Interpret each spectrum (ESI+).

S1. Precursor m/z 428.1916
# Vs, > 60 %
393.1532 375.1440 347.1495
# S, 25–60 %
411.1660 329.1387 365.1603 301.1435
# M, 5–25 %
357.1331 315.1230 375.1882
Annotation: The ion is C20H30NO9+. (p = 1.00). Retention time: 5.2 min.
Peak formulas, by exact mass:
301.1435 C18H21O4+
315.1230 C18H19O5+
329.1387 C19H21O5+
347.1495 C19H23O6+
357.1331 C20H21O6+
365.1603 C19H25O7+
375.1440 C20H23O7+
375.1882 C17H29NO8+•
411.1660 C20H27O9+

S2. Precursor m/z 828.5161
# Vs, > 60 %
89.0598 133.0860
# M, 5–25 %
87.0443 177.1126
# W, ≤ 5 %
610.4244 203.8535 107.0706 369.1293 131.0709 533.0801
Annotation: [M+NH4]+ of C36H74O19; best candidate, uncertain: OCCOCCOCCOCCOCCOCCOCCOCCOCCOCCOCCOCCOCCOCCOCCOCCOCCOCCO. Likely class: Organooxygen compounds. (p = 0.69). Retention time: 5.2 min.
Peak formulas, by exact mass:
87.0443 C4H7O2+
89.0598 C4H9O2+
133.0860 C6H13O3+
177.1126 C8H17O4+
Ranked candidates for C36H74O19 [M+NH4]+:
OCCOCCOCCOCCOCCOCCOCCOCCOCCOCCOCCOCCOCCOCCOCCOCCOCCOCCO: 69%
none of these: 31%

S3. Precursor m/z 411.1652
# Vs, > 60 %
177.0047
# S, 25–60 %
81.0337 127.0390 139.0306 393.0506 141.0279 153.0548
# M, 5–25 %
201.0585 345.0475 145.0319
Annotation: Tentative composition C20H27O9+. Retention time: 5.3 min.

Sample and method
Source given for the study: environmental samples
MS platform: Q Exactive
Preparation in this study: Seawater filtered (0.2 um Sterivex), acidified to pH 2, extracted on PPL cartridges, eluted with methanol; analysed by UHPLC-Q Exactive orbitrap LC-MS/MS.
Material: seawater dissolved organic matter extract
Setting: dark incubation experiment
Extract: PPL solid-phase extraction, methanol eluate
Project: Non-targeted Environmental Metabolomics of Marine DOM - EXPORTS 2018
